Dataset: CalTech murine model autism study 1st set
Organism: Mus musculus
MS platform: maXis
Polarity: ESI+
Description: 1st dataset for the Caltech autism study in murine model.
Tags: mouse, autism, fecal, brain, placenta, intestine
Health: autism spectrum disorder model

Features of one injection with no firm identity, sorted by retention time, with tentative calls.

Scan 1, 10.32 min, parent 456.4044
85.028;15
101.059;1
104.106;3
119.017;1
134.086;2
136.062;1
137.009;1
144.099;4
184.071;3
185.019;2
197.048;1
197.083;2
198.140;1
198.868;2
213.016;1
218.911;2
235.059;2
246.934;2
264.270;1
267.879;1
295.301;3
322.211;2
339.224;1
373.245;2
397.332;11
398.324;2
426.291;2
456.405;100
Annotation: Ion formula probably C27H54NO4+.

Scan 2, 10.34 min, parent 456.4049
85.028;14 C4H5O2+
86.030;1
111.108;1
123.118;1
138.957;1
165.096;1
240.008;1
240.152;1
241.037;1
250.132;1
295.298;1 C20H39O+
313.268;1
315.124;1
331.787;1
347.727;1
356.932;1
359.244;1
363.185;1
369.698;1
397.333;3
400.196;1
413.313;1
423.363;1
439.353;1
453.259;1
454.303;2
454.386;1
456.404;100 precursor
Annotation: Ion formula probably C27H54NO4+. Likely class: Fatty Acyls.

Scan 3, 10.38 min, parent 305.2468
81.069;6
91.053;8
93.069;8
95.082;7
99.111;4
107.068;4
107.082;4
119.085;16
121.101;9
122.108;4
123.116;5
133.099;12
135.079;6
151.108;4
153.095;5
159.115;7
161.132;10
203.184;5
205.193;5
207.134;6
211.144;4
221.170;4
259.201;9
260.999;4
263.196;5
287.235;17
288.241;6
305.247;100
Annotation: A weak lead: FA 20:4, C20H32O2, [M+H]+.

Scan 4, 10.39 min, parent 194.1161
107.048;11 C7H7O+ (loss of C4H9NO)
107.956;4
123.037;7
129.038;6
135.044;62 C8H7O2+ (loss of C3H9N)
135.931;7
140.899;7
176.109;4
178.995;6
191.064;4
194.117;100 precursor
Annotation: Ion formula probably C11H16NO2+.

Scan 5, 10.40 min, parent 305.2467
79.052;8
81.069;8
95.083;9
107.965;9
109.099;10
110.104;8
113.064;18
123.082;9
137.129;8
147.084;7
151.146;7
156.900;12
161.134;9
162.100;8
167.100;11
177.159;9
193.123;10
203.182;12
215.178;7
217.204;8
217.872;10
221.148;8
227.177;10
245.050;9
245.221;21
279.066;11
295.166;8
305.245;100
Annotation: Composition C20H33O2+; not identified further.

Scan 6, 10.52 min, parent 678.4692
124.997;5
184.072;100 C5H15NO4P+
185.074;7
365.794;2
437.286;2
606.595;3
678.469;55 precursor
Annotation: Composition C35H69NO9P+; not identified further. Likely class: Glycerophospholipids. This scan alone may not settle the call.

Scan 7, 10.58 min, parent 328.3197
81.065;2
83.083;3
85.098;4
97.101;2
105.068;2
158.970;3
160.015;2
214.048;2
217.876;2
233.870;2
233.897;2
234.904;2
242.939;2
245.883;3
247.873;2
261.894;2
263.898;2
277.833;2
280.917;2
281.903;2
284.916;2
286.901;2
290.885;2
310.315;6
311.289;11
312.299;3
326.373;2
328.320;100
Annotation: Composition C20H42NO2+; not identified further.

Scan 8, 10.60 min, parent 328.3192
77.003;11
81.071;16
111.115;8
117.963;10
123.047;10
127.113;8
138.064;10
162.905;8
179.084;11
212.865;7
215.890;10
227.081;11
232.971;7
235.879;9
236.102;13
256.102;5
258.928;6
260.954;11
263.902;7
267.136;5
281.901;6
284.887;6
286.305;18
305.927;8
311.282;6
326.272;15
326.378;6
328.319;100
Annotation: Ion formula probably C20H42NO2+.

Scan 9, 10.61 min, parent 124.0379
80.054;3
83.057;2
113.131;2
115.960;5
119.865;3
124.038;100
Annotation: Ion formula probably C6H6NO2+. This scan alone may not settle the call.

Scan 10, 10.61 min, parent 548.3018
91.056;7
111.038;4
119.083;100
120.088;11
129.056;5
133.063;14 C9H9O+
135.079;8 C9H11O+
161.093;5
171.125;9
184.074;5 C12H10NO+
261.116;5
263.125;18 C15H19O4+
264.099;6 C17H14NO2+
264.125;5
307.117;10 C16H19O6+
308.098;4
309.125;5
311.114;5
397.195;16 C24H29O5+
411.172;8
419.179;5
443.240;4 C26H35O6+
531.270;60 C33H39O6+ (loss of NH3)
531.366;6
532.277;21
545.352;6
545.399;5
546.378;5
Annotation: C33H42NO6+; most likely C33H38O6 as [M+NH4]+. No structure assigned. This scan alone may not settle the call.

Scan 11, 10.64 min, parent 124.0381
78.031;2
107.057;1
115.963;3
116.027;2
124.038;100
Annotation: Composition C6H6NO2+; not identified further. This scan alone may not settle the call.

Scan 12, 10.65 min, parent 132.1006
80.006;3
86.096;100 C5H12N+ (loss of CH2O2)
87.095;4
90.054;3
98.006;6
111.019;15
115.960;8
121.962;7
132.101;81 precursor
Annotation: C6H14NO2+; most likely C6H13NO2 as [M+H]+. No structure assigned. Likely class: Carboxylic acids and derivatives. This scan alone may not settle the call.
Candidates for C6H13NO2 [M+H]+, with the chance of each: Leucine, CC(C)CC(N)C(=O)O 15%; Isoleucine, CCC(C)C(N)C(=O)O 3%; something else 82%

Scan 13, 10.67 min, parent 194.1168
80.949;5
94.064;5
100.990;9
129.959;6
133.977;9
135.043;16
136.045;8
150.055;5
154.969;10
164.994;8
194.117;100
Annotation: C11H16NO2+; most likely C11H15NO2 as [M+H]+. No structure assigned.

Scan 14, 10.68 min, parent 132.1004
86.095;69 C5H12N+ (loss of CH2O2)
88.003;3
100.013;5
101.008;3
106.014;3
107.014;4
111.019;5
112.016;4
114.063;2
115.964;4
121.950;3
123.961;3
132.100;100 precursor
Annotation: Ion formula probably C6H14NO2+. This scan alone may not settle the call.
Candidates for C6H13NO2 [M+H]+, with the chance of each: Leucine, CC(C)CC(N)C(=O)O 28%; Isoleucine, CCC(C)C(N)C(=O)O 4%; something else 68%

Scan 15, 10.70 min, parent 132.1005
86.096;100 C5H12N+ (loss of CH2O2)
87.099;5
111.017;5
112.018;4
118.965;6
121.965;7
122.033;5
125.955;4
132.100;66 precursor
Annotation: [M+H]+ of C6H13NO2; a weak lead is Leucine, CC(C)CC(N)C(=O)O or something close to it. This scan alone may not settle the call.
Candidates for C6H13NO2 [M+H]+, with the chance of each: Leucine, CC(C)CC(N)C(=O)O 50%; Isoleucine, CCC(C)C(N)C(=O)O 4%; something else 46%

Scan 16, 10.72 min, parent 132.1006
84.994;4
86.096;100 C5H12N+ (loss of CH2O2)
87.095;8
97.014;6
110.015;5
111.020;15
115.048;6
115.959;4
120.022;5
121.028;7
123.089;3
132.101;73 precursor
Annotation: [M+H]+ of C6H13NO2; a weak lead is Leucine, CC(C)CC(N)C(=O)O or something close to it. Likely class: Carboxylic acids and derivatives. This scan alone may not settle the call.
Candidates for C6H13NO2 [M+H]+, with the chance of each: Leucine, CC(C)CC(N)C(=O)O 53%; Isoleucine, CCC(C)C(N)C(=O)O 5%; something else 42%

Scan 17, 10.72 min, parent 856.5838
86.078;4
86.095;9 C5H12N+
146.983;21 C4H4O4P+
184.073;91 C5H15NO4P+
207.996;6
229.032;4
283.018;3
306.987;5
479.338;3
552.847;4
599.505;4
640.421;4
651.542;13
652.577;4
669.401;4
671.491;4
673.515;34
674.524;12
707.446;4
722.212;3
794.464;4
797.514;39
798.517;15
798.574;4
799.526;4
853.525;4
854.599;25
856.584;100 precursor
Annotation: Likely the lipid PC 42:9 (C50H82NO8P, [M+H]+).

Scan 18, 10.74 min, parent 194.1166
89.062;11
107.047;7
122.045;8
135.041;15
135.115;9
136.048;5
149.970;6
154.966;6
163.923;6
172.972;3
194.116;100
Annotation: Ion formula probably C11H16NO2+.

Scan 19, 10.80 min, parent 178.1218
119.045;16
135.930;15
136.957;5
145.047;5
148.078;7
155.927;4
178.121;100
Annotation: Ion formula probably C11H16NO+. This scan alone may not settle the call.
